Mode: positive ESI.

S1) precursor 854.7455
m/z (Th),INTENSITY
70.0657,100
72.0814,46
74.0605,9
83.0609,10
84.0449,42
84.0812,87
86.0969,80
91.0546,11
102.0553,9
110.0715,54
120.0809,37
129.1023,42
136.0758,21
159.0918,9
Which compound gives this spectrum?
Low-mass fragments fit 120.0809 C8H10N+, 110.0715 C5H8N3+, 91.0546 C7H7+, 86.0969 C5H12N+, 84.0812 C5H10N+, 84.0449 C4H6NO+, 72.0814 C4H10N+, 70.0657 C4H8N+. Possible markers: 120.0809 (phenylalanine immonium), 110.0715 (histidine immonium), 86.0969 (leucine or isoleucine immonium). Observed at 353 s.

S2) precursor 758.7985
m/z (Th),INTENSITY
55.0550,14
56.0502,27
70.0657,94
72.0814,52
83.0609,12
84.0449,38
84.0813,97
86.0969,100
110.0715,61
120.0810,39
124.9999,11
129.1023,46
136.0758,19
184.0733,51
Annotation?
Low-mass fragments fit 120.0810 C8H10N+, 110.0715 C5H8N3+, 86.0969 C5H12N+, 84.0813 C5H10N+, 84.0449 C4H6NO+, 72.0814 C4H10N+, 70.0657 C4H8N+, 56.0502 C3H6N+. Possible markers: 120.0810 (phenylalanine immonium), 110.0715 (histidine immonium), 84.0813 (lysine or pipecolate immonium). Observed at 354 s.

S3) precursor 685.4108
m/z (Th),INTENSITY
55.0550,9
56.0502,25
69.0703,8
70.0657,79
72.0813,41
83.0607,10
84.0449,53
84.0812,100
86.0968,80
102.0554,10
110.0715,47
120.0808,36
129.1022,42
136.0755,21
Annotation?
Low-mass fragments fit 120.0808 C8H10N+, 110.0715 C5H8N3+, 86.0968 C5H12N+, 84.0812 C5H10N+, 84.0449 C4H6NO+, 72.0813 C4H10N+, 70.0657 C4H8N+, 56.0502 C3H6N+. Possible markers: 120.0808 (phenylalanine immonium), 110.0715 (histidine immonium), 86.0968 (leucine or isoleucine immonium). Formula candidates: C32H57N6O10+ 0.10. Observed at 358 s.

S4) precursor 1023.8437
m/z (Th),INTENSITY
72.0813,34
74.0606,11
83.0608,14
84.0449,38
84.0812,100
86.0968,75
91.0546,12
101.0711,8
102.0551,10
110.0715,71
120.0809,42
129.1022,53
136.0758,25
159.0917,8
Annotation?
Low-mass fragments fit 120.0809 C8H10N+, 110.0715 C5H8N3+, 91.0546 C7H7+, 86.0968 C5H12N+, 84.0812 C5H10N+, 84.0449 C4H6NO+, 83.0608 C4H7N2+, 72.0813 C4H10N+. Possible markers: 120.0809 (phenylalanine immonium), 110.0715 (histidine immonium), 86.0968 (leucine or isoleucine immonium). Observed at 358 s.

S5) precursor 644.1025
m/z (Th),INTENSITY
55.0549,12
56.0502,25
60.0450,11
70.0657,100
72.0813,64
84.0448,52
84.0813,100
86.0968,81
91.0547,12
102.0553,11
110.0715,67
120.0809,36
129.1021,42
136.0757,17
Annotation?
Low-mass fragments fit 120.0809 C8H10N+, 110.0715 C5H8N3+, 86.0968 C5H12N+, 84.0813 C5H10N+, 84.0448 C4H6NO+, 72.0813 C4H10N+, 70.0657 C4H8N+, 56.0502 C3H6N+. Possible markers: 120.0809 (phenylalanine immonium), 110.0715 (histidine immonium), 84.0813 (lysine or pipecolate immonium). Observed at 358 s.

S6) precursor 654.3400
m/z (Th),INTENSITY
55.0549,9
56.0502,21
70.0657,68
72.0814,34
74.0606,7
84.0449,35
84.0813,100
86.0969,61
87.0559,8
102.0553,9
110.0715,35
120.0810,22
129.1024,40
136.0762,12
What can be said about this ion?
Low-mass fragments fit 120.0810 C8H10N+, 110.0715 C5H8N3+, 86.0969 C5H12N+, 84.0813 C5H10N+, 84.0449 C4H6NO+, 72.0814 C4H10N+, 70.0657 C4H8N+, 56.0502 C3H6N+. Possible markers: 120.0810 (phenylalanine immonium), 110.0715 (histidine immonium), 86.0969 (leucine or isoleucine immonium). Observed at 360 s.

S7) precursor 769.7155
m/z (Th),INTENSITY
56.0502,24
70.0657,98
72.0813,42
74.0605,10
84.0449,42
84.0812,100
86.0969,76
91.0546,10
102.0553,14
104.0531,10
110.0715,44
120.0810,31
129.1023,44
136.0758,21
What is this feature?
Low-mass fragments fit 120.0810 C8H10N+, 110.0715 C5H8N3+, 86.0969 C5H12N+, 84.0812 C5H10N+, 84.0449 C4H6NO+, 72.0813 C4H10N+, 70.0657 C4H8N+, 56.0502 C3H6N+. Possible markers: 120.0810 (phenylalanine immonium), 110.0715 (histidine immonium), 86.0969 (leucine or isoleucine immonium). Observed at 361 s.

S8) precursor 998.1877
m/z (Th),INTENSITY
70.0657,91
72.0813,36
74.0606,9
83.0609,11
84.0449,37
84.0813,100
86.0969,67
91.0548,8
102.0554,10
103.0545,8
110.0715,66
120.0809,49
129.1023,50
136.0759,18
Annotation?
Low-mass fragments fit 120.0809 C8H10N+, 110.0715 C5H8N3+, 86.0969 C5H12N+, 84.0813 C5H10N+, 84.0449 C4H6NO+, 83.0609 C4H7N2+, 72.0813 C4H10N+, 70.0657 C4H8N+. Possible markers: 120.0809 (phenylalanine immonium), 110.0715 (histidine immonium), 86.0969 (leucine or isoleucine immonium). Observed at 362 s.

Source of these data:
Source: Golden Syrian hamster
Mass spectrometer: Q Exactive Plus
Health: uninfected
Material: gut
Method: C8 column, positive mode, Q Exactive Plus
Treatment: no antibiotics
Dataset: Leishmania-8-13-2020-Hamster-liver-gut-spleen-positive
